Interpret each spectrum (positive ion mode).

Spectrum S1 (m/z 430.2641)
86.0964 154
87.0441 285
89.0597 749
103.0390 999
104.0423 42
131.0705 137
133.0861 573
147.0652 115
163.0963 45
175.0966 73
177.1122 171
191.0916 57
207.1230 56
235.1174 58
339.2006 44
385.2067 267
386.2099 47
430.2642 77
Tentatively CCOC(=O)COCCOCCOCCOCCOCCOCCOCCO (C18H36O10, [M+NH4]+). (p = 0.67). Retention 2.4 min.
Assigned peaks: 430.2642 = C18H40NO10+ precursor; 385.2067 = C16H33O10+ loss of C2H7N; 339.2006 = C15H31O8+ loss of C3H9NO2; 235.1174 = C10H19O6+; 207.1230 = C9H19O5+; 191.0916 = C8H15O5+; 177.1122 = C8H17O4+; 175.0966 = C8H15O4+; 163.0963 = C7H15O4+; 147.0652 = C6H11O4+; 133.0861 = C6H13O3+; 131.0705 = C6H11O3+; 103.0390 = C4H7O3+; 89.0597 = C4H9O2+; 87.0441 = C4H7O2+
Chance of each structure for C18H36O10 [M+NH4]+: CCOC(=O)COCCOCCOCCOCCOCCOCCOCCO: 67%; COC(=O)CCOCCOCCOCCOCCOCCOCCOCCO: 5%; something else: 28%

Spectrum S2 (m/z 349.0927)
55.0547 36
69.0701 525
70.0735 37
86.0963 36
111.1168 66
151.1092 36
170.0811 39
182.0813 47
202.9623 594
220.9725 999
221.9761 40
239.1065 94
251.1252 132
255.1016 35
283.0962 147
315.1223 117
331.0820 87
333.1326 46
Likely formula C12H22O8S ([M+Na]+, ion C12H22NaO8S+). (p = 0.84). Retention 2.5 min.
Assigned peaks: 331.0820 = C12H20NaO7S+ loss of H2O; 251.1252 = C12H20NaO4+ loss of H2O4S; 220.9725 = C4H6NaO7S+; 202.9623 = C4H4NaO6S+; 111.1168 = C8H15+; 69.0701 = C5H9+

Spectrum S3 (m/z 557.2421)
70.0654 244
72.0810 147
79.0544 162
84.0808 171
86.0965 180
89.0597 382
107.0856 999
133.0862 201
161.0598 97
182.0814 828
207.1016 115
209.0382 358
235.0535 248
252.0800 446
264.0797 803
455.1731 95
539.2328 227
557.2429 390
Tentative composition C28H37N4O6S+. (p = 0.58). Retention 2.5 min.
Assigned peaks: 557.2429 = C28H37N4O6S+ precursor; 539.2328 = C28H35N4O5S+ loss of H2O; 264.0797 = C12H14N3O2S+; 207.1016 = C12H15O3+; 182.0814 = C9H12NO3+; 161.0598 = C10H9O2+; 107.0856 = C8H11+; 86.0965 = C5H12N+; 84.0808 = C5H10N+; 79.0544 = C6H7+; 72.0810 = C4H10N+; 70.0654 = C4H8N+
Chance of each structure for C28H36N4O6S [M+H]+: O=C1C2C3CCC(C3O)C2C(=O)N1CC1CCC(O)CC1CN1CCN(C2=NS(=O)(=O)c3ccccc32)CC1 (in silico): 8%; O=C1C2C3CCC(O)(C3O)C2C(=O)N1CC1CCCCC1CN1CCN(C2=NS(=O)(=O)c3ccccc32)CC1 (in silico): 3%; something else: 89%

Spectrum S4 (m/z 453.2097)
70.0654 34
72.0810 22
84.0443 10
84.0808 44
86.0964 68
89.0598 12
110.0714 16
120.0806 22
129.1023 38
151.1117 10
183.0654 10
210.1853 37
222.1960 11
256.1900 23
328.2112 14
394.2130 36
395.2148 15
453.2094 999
Low-mass fragments fit 151.1117 C10H15O+, 129.1023 C6H13N2O+, 120.0806 C8H10N+, 110.0714 C5H8N3+, 89.0598 C4H9O2+, 86.0964 C5H12N+, 84.0808 C5H10N+, 84.0443 C4H6NO+, 72.0810 C4H10N+, 70.0654 C4H8N+. Retention 2.5 min.

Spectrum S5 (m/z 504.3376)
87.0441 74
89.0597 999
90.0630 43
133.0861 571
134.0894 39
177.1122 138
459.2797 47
Tentatively CCOCCOCCOCCOCCOCCOCCOCCOCCOCCOCCO (C22H46O11, [M+NH4]+). (p = 0.64). Retention 2.6 min.
Assigned peaks: 459.2797 = C20H43O11+ loss of C2H7N; 177.1122 = C8H17O4+; 133.0861 = C6H13O3+; 89.0597 = C4H9O2+; 87.0441 = C4H7O2+
Chance of each structure for C22H46O11 [M+NH4]+: CCOCCOCCOCCOCCOCCOCCOCCOCCOCCOCCO: 64%; OCCOCCOCCOCCOCCCCOCCOCCOCCOCCOCCO: 3%; something else: 33%

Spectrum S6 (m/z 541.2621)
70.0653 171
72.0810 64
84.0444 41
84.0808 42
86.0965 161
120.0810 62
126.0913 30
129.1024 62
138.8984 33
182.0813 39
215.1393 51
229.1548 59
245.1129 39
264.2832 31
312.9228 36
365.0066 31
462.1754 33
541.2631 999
Low-mass fragments fit 129.1024 C6H13N2O+, 126.0913 C7H12NO+, 120.0810 C8H10N+, 86.0965 C5H12N+, 84.0808 C5H10N+, 84.0444 C4H6NO+, 72.0810 C4H10N+, 70.0653 C4H8N+. Retention 2.7 min.

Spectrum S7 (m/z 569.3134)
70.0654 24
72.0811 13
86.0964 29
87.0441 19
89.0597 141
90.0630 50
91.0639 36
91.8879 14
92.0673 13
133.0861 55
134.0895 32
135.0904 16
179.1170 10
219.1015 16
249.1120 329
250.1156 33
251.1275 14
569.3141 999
[M+Na]+ of C24H50O13, probably dodecaethylene glycol, OCCOCCOCCOCCOCCOCCOCCOCCOCCOCCOCCOCCO. This ion alone may not settle the call. (p = 0.78). Retention 2.7 min.
Assigned peaks: 569.3141 = C24H50NaO13+ precursor; 251.1275 = C14H19O4+; 249.1120 = C14H17O4+; 219.1015 = C13H15O3+; 133.0861 = C6H13O3+ (*CCOCCOCCO); 89.0597 = C4H9O2+ (*CCOCCO); 87.0441 = C4H7O2+

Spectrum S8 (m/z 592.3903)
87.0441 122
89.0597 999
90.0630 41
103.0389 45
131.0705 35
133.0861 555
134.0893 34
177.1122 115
Likely formula C26H54O13 ([M+NH4]+, ion C26H58NO13+). Class: Organooxygen compounds. (p = 0.76). Retention 2.7 min.
Assigned peaks: 177.1122 = C8H17O4+; 133.0861 = C6H13O3+; 103.0389 = C4H7O3+; 89.0597 = C4H9O2+; 87.0441 = C4H7O2+
Chance of each structure for C26H54O13 [M+NH4]+: CCOCCOCCOCCOCCOCCOCCOCCOCCOCCOCCOCCOCCO: 43%; OCCOCCOCCOCCOCCOCCCCOCCOCCOCCOCCOCCOCCO: 5%; something else: 52%

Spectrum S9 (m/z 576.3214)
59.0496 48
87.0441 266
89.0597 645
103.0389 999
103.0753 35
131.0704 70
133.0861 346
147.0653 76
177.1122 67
Likely formula C24H46O14 ([M+NH4]+, ion C24H50NO14+). (p = 0.83). Retention 2.8 min.
Assigned peaks: 177.1122 = C8H17O4+; 147.0653 = C6H11O4+; 133.0861 = C6H13O3+; 131.0704 = C6H11O3+; 103.0389 = C4H7O3+; 89.0597 = C4H9O2+; 87.0441 = C4H7O2+; 59.0496 = C3H7O+
Chance of each structure for C24H46O14 [M+NH4]+: COC(=O)CCOCCOCCOCCOCCOCCOCCOCCOCCOCCOCC(=O)O: 27%; O=CCOCCOCCOCCOCCOCCOCCOCCOCCOCCOCCOCC(=O)O: 14%; CC(=O)OCCOCCOCCOCCOCCOCCOCCOCCOCCOCCOCC(=O)O: 14%; COC(=O)COCCOCCOCCOCCOCCOCCOCCOCCOCCOCC(=O)OC: 4%; something else: 41%

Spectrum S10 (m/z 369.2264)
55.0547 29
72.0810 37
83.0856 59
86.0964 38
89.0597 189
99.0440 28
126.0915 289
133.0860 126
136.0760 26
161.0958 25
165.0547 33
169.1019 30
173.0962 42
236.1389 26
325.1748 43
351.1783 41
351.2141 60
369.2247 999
Low-mass fragments fit 161.0958 C11H13O+, 136.0760 C8H10NO+, 133.0860 C6H13O3+, 126.0915 C7H12NO+, 99.0440 C5H7O2+, 89.0597 C4H9O2+, 86.0964 C5H12N+, 83.0856 C6H11+, 72.0810 C4H10N+, 55.0547 C4H7+. Retention 2.8 min.

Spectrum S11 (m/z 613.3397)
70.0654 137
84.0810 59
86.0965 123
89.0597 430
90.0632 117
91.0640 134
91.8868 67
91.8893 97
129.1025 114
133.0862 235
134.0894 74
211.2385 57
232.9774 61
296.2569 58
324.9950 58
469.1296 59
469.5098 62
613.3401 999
Low-mass fragments fit 133.0862 C6H13O3+, 129.1025 C6H13N2O+, 89.0597 C4H9O2+, 86.0965 C5H12N+, 84.0810 C5H10N+, 70.0654 C4H8N+. Retention 2.8 min.

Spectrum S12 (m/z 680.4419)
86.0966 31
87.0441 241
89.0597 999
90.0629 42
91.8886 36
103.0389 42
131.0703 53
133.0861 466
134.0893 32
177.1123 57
Likely formula C30H62O15 ([M+NH4]+, ion C30H66NO15+). (p = 0.86). Retention 2.9 min.
Assigned peaks: 177.1123 = C8H17O4+; 133.0861 = C6H13O3+; 131.0703 = C6H11O3+; 103.0389 = C4H7O3+; 89.0597 = C4H9O2+; 87.0441 = C4H7O2+
Chance of each structure for C30H62O15 [M+NH4]+: CCOCCOCCOCCOCCOCCOCCOCCOCCOCCOCCOCCOCCOCCOCCO: 43%; OCCOCCOCCOCCOCCOCCOCCCCOCCOCCOCCOCCOCCOCCOCCO: 17%; something else: 40%

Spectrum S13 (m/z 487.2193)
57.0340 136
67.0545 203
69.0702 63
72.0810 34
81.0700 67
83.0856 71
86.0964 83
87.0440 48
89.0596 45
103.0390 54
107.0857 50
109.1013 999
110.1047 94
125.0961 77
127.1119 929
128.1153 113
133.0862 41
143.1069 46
Low-mass fragments fit 127.1119 C8H15O+, 125.0961 C8H13O+, 109.1013 C8H13+, 103.0390 C4H7O3+, 86.0964 C5H12N+, 83.0856 C6H11+, 81.0700 C6H9+, 69.0702 C5H9+, 67.0545 C5H7+, 57.0340 C3H5O+. Retention 2.9 min.

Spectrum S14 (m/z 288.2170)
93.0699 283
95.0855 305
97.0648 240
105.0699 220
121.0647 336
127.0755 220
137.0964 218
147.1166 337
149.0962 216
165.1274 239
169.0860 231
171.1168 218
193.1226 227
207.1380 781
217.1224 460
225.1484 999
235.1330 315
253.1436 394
Likely formula C15H26O4 ([M+NH4]+, ion C15H30NO4+). (p = 0.82). Retention 3.0 min.
Assigned peaks: 225.1484 = C13H21O3+ loss of C2H9NO; 207.1380 = C13H19O2+ loss of C2H11NO2; 193.1226 = C12H17O2+ loss of C3H13NO2; 171.1168 = C13H15+; 149.0962 = C10H13O+; 147.1166 = C11H15+; 137.0964 = C9H13O+; 127.0755 = C7H11O2+; 121.0647 = C8H9O+; 105.0699 = C8H9+; 97.0648 = C6H9O+; 95.0855 = C7H11+; 93.0699 = C7H9+

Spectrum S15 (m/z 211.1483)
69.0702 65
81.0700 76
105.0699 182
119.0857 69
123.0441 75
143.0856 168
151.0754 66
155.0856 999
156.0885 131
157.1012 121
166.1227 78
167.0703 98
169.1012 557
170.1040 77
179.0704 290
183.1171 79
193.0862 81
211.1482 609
Tentative composition C16H19+. (p = 0.81). Retention 3.0 min.
Assigned peaks: 211.1482 = C16H19+ precursor; 183.1171 = C14H15+ loss of C2H4; 169.1012 = C13H13+ loss of C3H6; 157.1012 = C12H13+ loss of C4H6; 155.0856 = C12H11+ loss of C4H8; 143.0856 = C11H11+ loss of C5H8; 119.0857 = C9H11+ loss of C7H8; 105.0699 = C8H9+; 81.0700 = C6H9+; 69.0702 = C5H9+

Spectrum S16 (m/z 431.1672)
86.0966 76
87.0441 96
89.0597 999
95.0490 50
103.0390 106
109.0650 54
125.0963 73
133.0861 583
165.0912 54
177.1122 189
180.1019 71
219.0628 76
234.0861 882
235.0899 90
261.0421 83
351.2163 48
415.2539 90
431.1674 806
Low-mass fragments fit 165.0912 C10H13O2+, 133.0861 C6H13O3+, 125.0963 C8H13O+, 109.0650 C7H9O+, 103.0390 C4H7O3+, 89.0597 C4H9O2+, 87.0441 C4H7O2+, 86.0966 C5H12N+. Retention 3.1 min.

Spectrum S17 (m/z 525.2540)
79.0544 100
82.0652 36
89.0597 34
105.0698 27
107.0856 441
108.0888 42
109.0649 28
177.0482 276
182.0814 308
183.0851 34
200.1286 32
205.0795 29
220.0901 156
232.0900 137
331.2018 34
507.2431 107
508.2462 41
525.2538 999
Tentative composition C28H37N4O4S+. This scan alone may not settle the call. (p = 0.65). Retention 3.1 min.
Assigned peaks: 525.2538 = C28H37N4O4S+ precursor; 507.2431 = C28H35N4O3S+ loss of H2O; 331.2018 = C19H27N2O3+; 232.0900 = C12H14N3S+; 220.0901 = C11H14N3S+; 205.0795 = C11H13N2S+; 200.1286 = C10H18NO3+; 182.0814 = C9H12NO3+; 177.0482 = C9H9N2S+; 109.0649 = C7H9O+; 107.0856 = C8H11+; 105.0698 = C8H9+; 82.0652 = C5H8N+; 79.0544 = C6H7+

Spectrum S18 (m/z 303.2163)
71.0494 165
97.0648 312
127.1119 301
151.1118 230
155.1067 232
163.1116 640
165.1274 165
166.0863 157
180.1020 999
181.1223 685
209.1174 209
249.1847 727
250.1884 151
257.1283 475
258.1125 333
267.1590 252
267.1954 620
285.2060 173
Likely formula C16H30O5 ([M+H]+, ion C16H31O5+). (p = 0.91). Retention 3.1 min.
Assigned peaks: 285.2060 = C16H29O4+ loss of H2O; 267.1954 = C16H27O3+ loss of 2 H2O; 249.1847 = C16H25O2+ loss of 3 H2O; 165.1274 = C11H17O+; 163.1116 = C11H15O+; 155.1067 = C9H15O2+; 151.1118 = C10H15O+; 127.1119 = C8H15O+; 97.0648 = C6H9O+; 71.0494 = C4H7O+

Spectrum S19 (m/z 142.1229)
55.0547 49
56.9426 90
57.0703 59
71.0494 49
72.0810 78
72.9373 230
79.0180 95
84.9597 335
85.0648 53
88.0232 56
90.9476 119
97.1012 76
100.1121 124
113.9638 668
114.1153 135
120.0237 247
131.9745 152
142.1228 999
Tentative composition C8H16NO+. This spectrum alone may not be enough to confirm it. Much of the strong signal is not assigned to this ion. Retention 3.1 min.

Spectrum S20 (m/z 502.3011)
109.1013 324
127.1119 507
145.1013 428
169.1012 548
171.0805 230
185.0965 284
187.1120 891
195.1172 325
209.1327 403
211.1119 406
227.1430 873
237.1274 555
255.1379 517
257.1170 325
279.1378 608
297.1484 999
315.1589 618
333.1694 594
Likely formula C25H40O9 ([M+NH4]+, ion C25H44NO9+). (p = 0.94). Retention 3.1 min.
Assigned peaks: 257.1170 = C16H17O3+; 255.1379 = C17H19O2+; 237.1274 = C17H17O+; 227.1430 = C16H19O+; 211.1119 = C15H15O+; 209.1327 = C16H17+; 195.1172 = C15H15+; 187.1120 = C13H15O+; 185.0965 = C13H13O+; 171.0805 = C12H11O+; 169.1012 = C13H13+; 145.1013 = C11H13+; 127.1119 = C8H15O+; 109.1013 = C8H13+

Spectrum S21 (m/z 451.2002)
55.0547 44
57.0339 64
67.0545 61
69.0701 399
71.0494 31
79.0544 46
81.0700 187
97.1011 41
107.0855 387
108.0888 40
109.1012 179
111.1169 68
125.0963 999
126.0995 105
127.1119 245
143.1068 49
Low-mass fragments fit 127.1119 C8H15O+, 125.0963 C8H13O+, 111.1169 C8H15+, 109.1012 C8H13+, 107.0855 C8H11+, 81.0700 C6H9+, 69.0701 C5H9+, 67.0545 C5H7+, 57.0339 C3H5O+. Formula candidates: C20H37O7P2+, score 0.36. Retention 3.1 min.

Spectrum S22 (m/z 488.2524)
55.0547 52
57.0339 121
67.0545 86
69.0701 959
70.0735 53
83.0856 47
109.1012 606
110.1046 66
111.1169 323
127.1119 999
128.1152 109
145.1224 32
Tentative composition C20H42NO10S+. This ion alone may not settle the call. (p = 0.72). Retention 3.2 min.
Assigned peaks: 127.1119 = C8H15O+; 111.1169 = C8H15+; 109.1012 = C8H13+; 83.0856 = C6H11+; 69.0701 = C5H9+; 67.0545 = C5H7+; 57.0339 = C3H5O+; 55.0547 = C4H7+

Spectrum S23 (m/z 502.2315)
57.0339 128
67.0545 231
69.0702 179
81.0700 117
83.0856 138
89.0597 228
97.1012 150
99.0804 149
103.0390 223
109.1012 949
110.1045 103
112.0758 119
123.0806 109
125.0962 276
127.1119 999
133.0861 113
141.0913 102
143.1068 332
Low-mass fragments fit 143.1068 C8H15O2+, 141.0913 C8H13O2+, 133.0861 C6H13O3+, 127.1119 C8H15O+, 125.0962 C8H13O+, 123.0806 C8H11O+, 112.0758 C6H10NO+, 109.1012 C8H13+, 103.0390 C4H7O3+, 99.0804 C6H11O+, 97.1012 C7H13+, 89.0597 C4H9O2+, 83.0856 C6H11+, 81.0700 C6H9+, 69.0702 C5H9+, 67.0545 C5H7+, 57.0339 C3H5O+. Formula candidates: C20H40NO11S+, score 0.24. Retention 3.2 min.

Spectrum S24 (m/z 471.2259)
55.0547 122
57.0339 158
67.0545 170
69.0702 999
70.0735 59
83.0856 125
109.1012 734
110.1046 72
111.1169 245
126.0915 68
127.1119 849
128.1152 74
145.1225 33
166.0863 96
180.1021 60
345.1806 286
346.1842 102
Tentative composition C20H39O10S+. This ion alone may not settle the call. (p = 0.72). Retention 3.2 min.
Assigned peaks: 127.1119 = C8H15O+; 111.1169 = C8H15+; 109.1012 = C8H13+; 83.0856 = C6H11+; 69.0702 = C5H9+; 67.0545 = C5H7+; 57.0339 = C3H5O+; 55.0547 = C4H7+

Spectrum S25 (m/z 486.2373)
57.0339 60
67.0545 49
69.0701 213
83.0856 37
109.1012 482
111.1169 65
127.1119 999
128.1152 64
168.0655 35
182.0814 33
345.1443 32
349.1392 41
Low-mass fragments fit 127.1119 C8H15O+, 111.1169 C8H15+, 109.1012 C8H13+, 69.0701 C5H9+, 57.0339 C3H5O+. Retention 3.2 min.

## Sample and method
Organism: Homo sapiens
Mass spectrometer: Q Exactive
Material: stool
Method: positive mode, Q Exactive
Clinical group: schizophrenia
Study: Schizophrenia and aging study
Keywords: Metabolomics, Stool, LC/MS
Accession: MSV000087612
